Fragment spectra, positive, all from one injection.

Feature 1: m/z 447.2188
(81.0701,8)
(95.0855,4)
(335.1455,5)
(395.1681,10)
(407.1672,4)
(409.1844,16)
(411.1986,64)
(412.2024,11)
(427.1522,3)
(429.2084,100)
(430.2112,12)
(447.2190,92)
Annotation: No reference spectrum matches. Tentative formulas, best first: C19H36NaO10+ (score 0.66, explains 69%); C25H35O5S+ (score 0.22, explains 69%). The first would be C19H36O10 as [M+Na]+. Assuming C19H36NaO10+: fragments: 429.2084 C19H34NaO9+, 95.0855 C7H11+, 81.0701 C6H9+. Losses from the precursor: H2O to 429.2084, 2 H2O to 411.1986. Retention time: 5.2 min.

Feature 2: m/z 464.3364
(90.0549,79) [C3H8NO2+]
(95.0856,7) [C7H11+]
(107.0853,6) [C8H11+]
(109.1009,10) [C8H13+]
(119.0858,10) [C9H11+]
(133.1016,7) [C10H13+]
(135.1170,8) [C10H15+]
(149.1330,7) [C11H17+]
(161.1326,30) [C12H17+]
(173.1314,6)
(175.1481,7) [C13H19+]
(201.1635,8) [C15H21+]
(211.1486,12) [C16H19+]
(215.1797,10) [C16H23+]
(321.2584,23) [C24H33+]
(339.2686,29) [C24H35O+]
(428.3150,100) [C27H42NO3+ (2 H2O lost)]
(429.3203,26)
Annotation: [M+H]+ of C27H45NO5; probably Ala-DCA, CC(NC(=O)CCC(C)C1CCC2C3CCC4CC(O)CCC4(C)C3CC(O)C12C)C(=O)O or a near isomer. Class: Steroids and steroid derivatives. Retention time: 5.3 min.

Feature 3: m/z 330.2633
(67.0545,7) [C5H7+]
(81.0700,7) [C6H9+]
(83.0854,21) [C6H11+]
(93.0700,9) [C7H9+]
(95.0854,10) [C7H11+]
(97.1012,58) [C7H13+]
(98.9840,7)
(99.0805,7) [C6H11O+]
(105.0698,6) [C8H9+]
(107.0854,20) [C8H11+]
(125.0959,58) [C8H13O+]
(151.1121,7) [C10H15O+]
(189.1119,100) [C9H17O4+]
(237.9066,7)
(265.8737,9)
(266.8733,22)
(277.2154,46) [C18H29O2+ (2 H2O + NH3 lost)]
(295.2257,10) [C18H31O3+ (H2O + NH3 lost)]
Annotation: C18H36NO4+; most likely C18H32O4 as [M+NH4]+. No structure assigned. Class: Fatty Acyls. Retention time: 5.4 min.
Ranked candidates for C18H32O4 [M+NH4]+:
  9-[(Z)-non-2-enoxy]-9-oxononanoic acid, CCCCCCC=CCOC(=O)CCCCCCCC(=O)O (0.49)
  something else (0.51)

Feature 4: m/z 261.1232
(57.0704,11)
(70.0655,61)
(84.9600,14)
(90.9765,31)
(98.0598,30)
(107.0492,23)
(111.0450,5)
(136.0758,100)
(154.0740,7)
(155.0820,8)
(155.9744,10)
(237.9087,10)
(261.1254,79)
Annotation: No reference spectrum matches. No formula scored well. Fragments with one fitting formula: 155.0820 C7H11N2O2+, 136.0758 C8H10NO+, 107.0492 C7H7O+, 98.0598 C5H8NO+, 70.0655 C4H8N+, 57.0704 C4H9+. Often a marker: 136.0758 (tyrosine immonium), 70.0655 (proline immonium); isomers are possible. Retention time: 5.9 min.

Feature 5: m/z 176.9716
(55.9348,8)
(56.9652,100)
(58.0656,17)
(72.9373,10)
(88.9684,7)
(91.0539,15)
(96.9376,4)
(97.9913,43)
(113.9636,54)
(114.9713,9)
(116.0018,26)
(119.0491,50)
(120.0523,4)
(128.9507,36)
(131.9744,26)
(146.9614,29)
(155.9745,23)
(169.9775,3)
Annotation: Reads as inorganic or metal-containing ion. This scan alone may not settle the call. Retention time: 5.9 min.

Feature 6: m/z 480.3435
(60.0812,7) [C3H10N+]
(69.0701,5) [C5H9+]
(81.0703,8) [C6H9+]
(83.0856,4) [C6H11+]
(86.0966,40) [C5H12N+]
(95.0857,6) [C7H11+]
(104.1070,100) [C5H14NO+]
(109.1011,4) [C8H13+]
(124.9999,30) [C2H6O4P+]
(137.1324,6) [C10H17+]
(165.0911,39) [C10H13O2+]
(181.0256,12) [C5H10O5P+]
(184.0738,30) [C5H15NO4P+]
(198.0374,3)
(205.1225,6) [C13H17O2+]
(240.0998,15) [C8H19NO5P+]
(426.3458,5)
(480.3447,58) [C24H51NO6P+ precursor]
Annotation: C24H51NO6P+; most likely C24H50NO6P as [M+H]+. No structure assigned. Class: Glycerophospholipids. This scan alone may not settle the call. Retention time: 6.5 min.

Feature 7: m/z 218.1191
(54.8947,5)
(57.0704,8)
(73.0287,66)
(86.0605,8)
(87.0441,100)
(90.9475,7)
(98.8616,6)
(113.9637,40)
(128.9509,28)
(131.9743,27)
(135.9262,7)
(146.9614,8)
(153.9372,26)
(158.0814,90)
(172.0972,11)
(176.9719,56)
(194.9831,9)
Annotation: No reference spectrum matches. No formula scored well. Fragments with one fitting formula: 87.0441 C4H7O2+, 86.0605 C4H8NO+, 73.0287 C3H5O2+, 57.0704 C4H9+. Retention time: 7.0 min.

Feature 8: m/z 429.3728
(81.0701,3)
(83.0856,4)
(85.0284,34) [C4H5O2+]
(165.0910,100) [C10H13O2+]
(166.0943,7)
(311.2938,46) [C20H39O2+]
(429.3746,8) [C29H49O2+ precursor]
Annotation: Ion formula probably C29H49O2+. The call may need more than this one scan. Retention time: 7.1 min.

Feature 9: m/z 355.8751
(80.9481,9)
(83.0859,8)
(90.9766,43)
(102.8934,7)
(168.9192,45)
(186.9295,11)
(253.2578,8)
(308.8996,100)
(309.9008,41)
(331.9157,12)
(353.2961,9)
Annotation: Reads as inorganic or metal-containing ion. Retention time: 7.1 min.

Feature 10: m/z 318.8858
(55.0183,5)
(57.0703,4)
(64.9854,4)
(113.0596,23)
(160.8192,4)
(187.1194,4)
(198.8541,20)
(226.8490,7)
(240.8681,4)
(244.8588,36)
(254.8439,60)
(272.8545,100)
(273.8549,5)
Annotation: Reads as inorganic or metal-containing ion. Retention time: 7.1 min.

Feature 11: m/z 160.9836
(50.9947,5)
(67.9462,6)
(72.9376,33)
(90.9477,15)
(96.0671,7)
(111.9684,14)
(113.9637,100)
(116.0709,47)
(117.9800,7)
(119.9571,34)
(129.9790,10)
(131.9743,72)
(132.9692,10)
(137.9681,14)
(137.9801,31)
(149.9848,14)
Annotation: Reads as inorganic or metal-containing ion. Retention time: 7.6 min.

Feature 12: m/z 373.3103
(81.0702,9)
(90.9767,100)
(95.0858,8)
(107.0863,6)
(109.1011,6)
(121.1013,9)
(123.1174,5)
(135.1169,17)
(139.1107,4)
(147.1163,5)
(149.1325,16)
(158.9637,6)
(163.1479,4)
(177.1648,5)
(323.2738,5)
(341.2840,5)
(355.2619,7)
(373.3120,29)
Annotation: Ion formula probably C25H41O2+. This scan alone may not settle the call. Much of the strong signal is not assigned to this ion. Retention time: 7.9 min.

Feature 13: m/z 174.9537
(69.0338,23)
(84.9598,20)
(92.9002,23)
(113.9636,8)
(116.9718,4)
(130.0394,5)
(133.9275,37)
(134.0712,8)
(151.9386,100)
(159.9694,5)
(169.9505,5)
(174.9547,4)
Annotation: Reads as inorganic or metal-containing ion. Retention time: 8.0 min.

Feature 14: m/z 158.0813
(55.9348,12)
(57.0703,23) [C4H9+]
(73.0287,100) [C3H5O2+ (C4H7NO lost)]
(74.9378,15)
(76.9332,14)
(86.0602,30) [C4H8NO+ (C3H4O2 lost)]
(87.0442,49) [C4H7O2+ (C3H5NO lost)]
(90.9767,43)
(102.0914,88) [C5H12NO+ (C2O2 lost)]
(115.9642,38)
(117.9596,51)
(121.9664,8)
(128.9510,9)
(133.9750,11)
(135.9701,19)
(135.9818,20)
(146.9614,7)
(158.0814,70) [C7H12NO3+ precursor]
Annotation: Ion formula probably C7H12NO3+. Retention time: 8.1 min.

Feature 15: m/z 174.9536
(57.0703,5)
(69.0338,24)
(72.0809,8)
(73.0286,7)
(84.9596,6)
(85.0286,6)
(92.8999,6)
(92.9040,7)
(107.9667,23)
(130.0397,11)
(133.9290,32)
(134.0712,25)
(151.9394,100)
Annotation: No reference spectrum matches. No formula scored well. Retention time: 8.3 min.

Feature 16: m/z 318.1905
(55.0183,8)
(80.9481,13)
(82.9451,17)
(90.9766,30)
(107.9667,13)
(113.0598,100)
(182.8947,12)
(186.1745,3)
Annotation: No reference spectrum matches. No formula scored well. Fragments with one fitting formula: 113.0598 C6H9O2+, 55.0183 C3H3O+. Retention time: 8.7 min.

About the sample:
Source: Mus musculus
Mass spectrometer: Q Exactive
Preparation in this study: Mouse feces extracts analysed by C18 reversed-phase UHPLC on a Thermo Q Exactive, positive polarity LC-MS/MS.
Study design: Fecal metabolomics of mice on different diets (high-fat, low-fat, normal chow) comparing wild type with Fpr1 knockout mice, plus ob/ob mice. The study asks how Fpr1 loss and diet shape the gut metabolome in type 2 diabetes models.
Run details: material: feces; medium: high-fat diet; genotype: wild type
Study: SEED - Fpr1
Accession: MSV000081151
